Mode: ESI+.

dict(Id="S1", Pepmass=427.3562, MZ=[119.0865,121.0987,133.1018,135.1166,159.1169,161.1307,163.1461,173.1308,175.1470,177.1621,187.1501,189.1648,193.1578,201.1622,203.1790,207.1725,215.1778,233.1889,391.3337,409.3455,410.3494,427.3559], RelativeIntensity=[5,5,8,6,4,6,6,6,10,12,6,15,8,14,10,5,13,4,4,49,8,100], ion=["","","","C10H15+","C12H15+","","","C13H17+","C13H19+","C13H21+","","","C13H21O+","C15H21+","C15H23+","C14H23O+","C16H23+","C16H25O+","C29H43+","C29H45O+","","precursor"])
Likely formula C29H46O2 ([M+H]+, ion C29H47O2+). Estimated probability 0.80. Elutes at 9.7 min.

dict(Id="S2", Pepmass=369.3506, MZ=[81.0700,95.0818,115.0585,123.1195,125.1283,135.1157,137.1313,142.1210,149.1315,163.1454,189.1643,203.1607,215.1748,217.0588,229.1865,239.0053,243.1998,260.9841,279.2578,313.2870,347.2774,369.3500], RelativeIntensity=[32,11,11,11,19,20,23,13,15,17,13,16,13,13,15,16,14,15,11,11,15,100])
Ion formula probably C27H45+. Elutes at 9.9 min.

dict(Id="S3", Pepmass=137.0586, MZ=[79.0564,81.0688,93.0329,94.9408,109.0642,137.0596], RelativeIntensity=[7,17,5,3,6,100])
Losses from the precursor: CO to 109.0642. Fragments with one fitting formula: 109.0642 C7H9O+, 93.0329 C6H5O+, 81.0688 C6H9+. Formula: undetermined. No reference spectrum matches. Elutes at 10.0 min.

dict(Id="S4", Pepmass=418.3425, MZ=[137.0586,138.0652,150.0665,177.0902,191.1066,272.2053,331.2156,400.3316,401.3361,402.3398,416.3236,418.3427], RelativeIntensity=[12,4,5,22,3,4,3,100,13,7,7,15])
Losses from the precursor: H2O to 400.3316. Formula candidates: C25H44N3O2+ 0.81. Top candidate: [M+H]+ of C25H43N3O2. Assuming C25H44N3O2+: peaks explained: 400.3316 C25H42N3O+, 177.0902 C11H13O2+, 137.0586 C8H9O2+. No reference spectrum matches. Elutes at 10.0 min.

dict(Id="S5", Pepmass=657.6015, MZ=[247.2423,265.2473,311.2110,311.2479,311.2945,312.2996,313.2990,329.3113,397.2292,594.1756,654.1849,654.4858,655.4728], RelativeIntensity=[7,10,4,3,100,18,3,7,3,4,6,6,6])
Composition C40H81O6+; not identified further. Another ion of the same compound would help confirm this. Elutes at 10.1 min.

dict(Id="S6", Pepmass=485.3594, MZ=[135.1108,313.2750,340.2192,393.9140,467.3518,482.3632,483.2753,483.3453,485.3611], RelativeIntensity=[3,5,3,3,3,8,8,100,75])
Formula candidates: C31H49O4+ 0.14. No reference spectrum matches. Elutes at 10.3 min.

dict(Id="S7", Pepmass=396.3457, MZ=[75.0431,81.0684,86.0954,95.0876,128.0625,132.1022,133.1055,134.1021,156.0585,159.1162,170.1084,173.1293,176.9716,179.0327,195.1758,217.1620,255.1973,258.2223,341.1087,350.3363,352.2620,396.3468], RelativeIntensity=[9,10,100,10,9,86,9,9,9,15,8,12,14,9,9,8,14,12,9,12,9,44], ion=["C3H7O2+","","C5H12N+","","","C6H14NO2+","","","","C12H15+","","","","","","","","","","","","precursor"])
A weak lead: FA 18:1 amide of leucine, C24H45NO3, [M+H]+. Estimated probability 0.58. Elutes at 10.3 min.

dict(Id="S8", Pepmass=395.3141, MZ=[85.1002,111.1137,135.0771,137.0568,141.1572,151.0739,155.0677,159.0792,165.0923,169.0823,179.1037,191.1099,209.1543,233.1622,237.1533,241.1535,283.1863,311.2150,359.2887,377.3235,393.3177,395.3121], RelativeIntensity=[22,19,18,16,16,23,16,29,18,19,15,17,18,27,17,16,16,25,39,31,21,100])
Ion formula probably C24H43O4+. A better scan would help confirm this. Much of the strong signal is not assigned to this ion. Elutes at 10.5 min.

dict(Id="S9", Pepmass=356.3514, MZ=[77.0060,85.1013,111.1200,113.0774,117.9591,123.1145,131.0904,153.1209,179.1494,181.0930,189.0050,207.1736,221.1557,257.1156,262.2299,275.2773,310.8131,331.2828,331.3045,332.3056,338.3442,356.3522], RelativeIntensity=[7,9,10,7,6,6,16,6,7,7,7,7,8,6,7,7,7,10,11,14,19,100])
Ion formula probably C22H46NO2+. Elutes at 10.7 min.

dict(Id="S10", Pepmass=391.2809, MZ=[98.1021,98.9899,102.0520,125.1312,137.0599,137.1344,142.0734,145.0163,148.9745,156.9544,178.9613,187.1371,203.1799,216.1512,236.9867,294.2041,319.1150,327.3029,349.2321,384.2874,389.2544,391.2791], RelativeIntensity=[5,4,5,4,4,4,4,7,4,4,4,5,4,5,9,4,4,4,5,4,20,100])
Losses from the precursor: C3H6 to 349.2321. Fragments with one fitting formula: 125.1312 C9H17+. Formula: undetermined. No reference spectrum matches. Elutes at 10.7 min.

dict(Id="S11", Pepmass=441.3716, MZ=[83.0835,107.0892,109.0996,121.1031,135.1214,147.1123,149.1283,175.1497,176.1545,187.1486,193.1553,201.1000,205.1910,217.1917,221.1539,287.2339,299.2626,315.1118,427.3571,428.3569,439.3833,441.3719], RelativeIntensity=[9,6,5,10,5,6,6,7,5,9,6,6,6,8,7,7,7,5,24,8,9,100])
Ion formula probably C30H49O2+. Elutes at 10.8 min.

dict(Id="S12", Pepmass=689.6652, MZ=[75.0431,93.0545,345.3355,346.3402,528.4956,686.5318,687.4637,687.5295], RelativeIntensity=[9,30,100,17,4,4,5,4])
Possibly a dimer of the ion at 345.3355. Fragments with one fitting formula: 93.0545 C3H9O3+, 75.0431 C3H7O2+. Formula candidates: C46H86N2Na+ 0.08. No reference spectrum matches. Elutes at 11.0 min.

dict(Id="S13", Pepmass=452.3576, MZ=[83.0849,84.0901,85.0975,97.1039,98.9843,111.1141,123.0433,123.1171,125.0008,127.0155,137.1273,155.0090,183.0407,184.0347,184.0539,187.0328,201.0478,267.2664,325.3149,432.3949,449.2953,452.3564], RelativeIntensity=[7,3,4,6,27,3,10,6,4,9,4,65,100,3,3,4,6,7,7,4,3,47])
Fragments with one fitting formula: 123.0433 C7H7O2+, 83.0849 C6H11+. Formula: undetermined. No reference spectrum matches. Elutes at 11.0 min.

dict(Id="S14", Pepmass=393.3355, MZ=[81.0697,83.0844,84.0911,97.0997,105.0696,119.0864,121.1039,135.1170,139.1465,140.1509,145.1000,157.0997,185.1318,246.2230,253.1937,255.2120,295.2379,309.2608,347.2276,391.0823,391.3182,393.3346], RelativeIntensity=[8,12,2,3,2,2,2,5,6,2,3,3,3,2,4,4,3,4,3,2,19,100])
Ion formula probably C25H45O3+. Elutes at 11.0 min.

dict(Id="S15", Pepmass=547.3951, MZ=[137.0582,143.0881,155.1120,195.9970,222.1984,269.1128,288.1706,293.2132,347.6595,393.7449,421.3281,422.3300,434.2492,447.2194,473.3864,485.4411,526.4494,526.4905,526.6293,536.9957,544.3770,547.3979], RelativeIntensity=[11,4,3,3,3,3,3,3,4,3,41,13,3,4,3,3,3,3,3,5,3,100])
Formula: undetermined. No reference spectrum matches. Elutes at 11.2 min.

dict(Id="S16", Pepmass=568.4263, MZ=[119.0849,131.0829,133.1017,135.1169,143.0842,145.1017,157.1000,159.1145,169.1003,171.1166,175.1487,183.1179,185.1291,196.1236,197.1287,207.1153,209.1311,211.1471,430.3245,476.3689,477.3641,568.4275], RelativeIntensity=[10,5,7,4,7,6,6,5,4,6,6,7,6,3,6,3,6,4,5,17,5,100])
Fragments with one fitting formula: 171.1166 C13H15+, 169.1003 C13H13+, 157.1000 C12H13+, 143.0842 C11H11+, 119.0849 C9H11+. Formula: undetermined. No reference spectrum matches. Elutes at 11.2 min.

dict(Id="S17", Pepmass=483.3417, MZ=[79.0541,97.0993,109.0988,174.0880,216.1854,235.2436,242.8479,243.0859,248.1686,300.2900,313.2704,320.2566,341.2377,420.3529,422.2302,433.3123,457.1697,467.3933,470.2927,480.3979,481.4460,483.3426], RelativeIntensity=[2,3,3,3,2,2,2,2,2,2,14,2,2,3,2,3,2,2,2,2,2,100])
Fragments with one fitting formula: 79.0541 C6H7+. Formula: undetermined. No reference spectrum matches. Elutes at 11.4 min.

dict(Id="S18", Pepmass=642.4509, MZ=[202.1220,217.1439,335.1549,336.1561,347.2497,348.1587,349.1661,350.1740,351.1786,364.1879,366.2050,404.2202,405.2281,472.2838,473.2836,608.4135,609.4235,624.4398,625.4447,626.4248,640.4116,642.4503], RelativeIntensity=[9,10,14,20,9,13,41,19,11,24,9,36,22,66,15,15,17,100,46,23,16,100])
Losses from the precursor: H2O to 624.4398. Formula candidates: C34H64N3O6S+ 0.14. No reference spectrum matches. Elutes at 11.7 min.

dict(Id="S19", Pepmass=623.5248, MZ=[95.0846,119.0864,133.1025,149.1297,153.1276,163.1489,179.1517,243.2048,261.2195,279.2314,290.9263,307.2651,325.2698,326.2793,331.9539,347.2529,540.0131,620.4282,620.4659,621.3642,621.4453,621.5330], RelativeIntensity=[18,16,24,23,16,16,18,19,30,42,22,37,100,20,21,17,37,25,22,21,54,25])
Ion formula probably C38H71O6+. A better scan would help confirm this. Elutes at 11.8 min.

dict(Id="S20", Pepmass=673.5403, MZ=[121.1009,161.1321,163.1466,193.1207,201.1625,229.1934,263.2359,281.2456,282.2519,299.2574,300.2617,311.2798,339.2672,355.2588,357.2776,358.2820,375.2908,655.5295,670.5231,671.4938,673.5363], RelativeIntensity=[4,4,5,4,3,3,5,17,3,16,4,4,5,6,100,25,4,5,3,4,3], ion=["C9H13+","C12H17+","C12H19+","","","","C18H31O+","C18H33O2+","","C18H35O3+","","","C24H35O+","","C24H37O2+","","","","","","precursor"])
[M+H]+ of C42H72O6; probably CCCCCCCCC=CCCCCCCCC(=O)OC1CCC2(C)C(C1)CC(O)C1C2CC(O)C2(C)C(C(C)CCC(=O)O)CCC12 or a near isomer. Class: Steroids and steroid derivatives. Estimated probability 0.77. Elutes at 11.8 min.

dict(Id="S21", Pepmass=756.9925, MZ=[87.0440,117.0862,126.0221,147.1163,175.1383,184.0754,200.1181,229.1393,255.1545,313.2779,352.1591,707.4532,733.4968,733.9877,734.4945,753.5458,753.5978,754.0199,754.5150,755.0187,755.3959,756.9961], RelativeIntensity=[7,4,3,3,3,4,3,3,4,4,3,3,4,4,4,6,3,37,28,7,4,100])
Fragments with one fitting formula: 147.1163 C11H15+, 87.0440 C4H7O2+. Formula: undetermined. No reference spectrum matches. Elutes at 12.1 min.

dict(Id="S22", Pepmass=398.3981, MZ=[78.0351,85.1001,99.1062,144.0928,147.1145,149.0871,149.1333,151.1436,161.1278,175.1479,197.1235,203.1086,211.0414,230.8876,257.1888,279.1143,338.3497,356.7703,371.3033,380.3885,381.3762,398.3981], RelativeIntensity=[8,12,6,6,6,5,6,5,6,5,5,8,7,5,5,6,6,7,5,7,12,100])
Ion formula probably C25H52NO2+. Elutes at 12.2 min.

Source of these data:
Organism: Mus musculus
MS platform: maXis
Preparation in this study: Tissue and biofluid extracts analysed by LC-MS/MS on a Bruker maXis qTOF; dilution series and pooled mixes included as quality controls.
Material: feces
Treatment: poly I:C, no Streptococcus
Study: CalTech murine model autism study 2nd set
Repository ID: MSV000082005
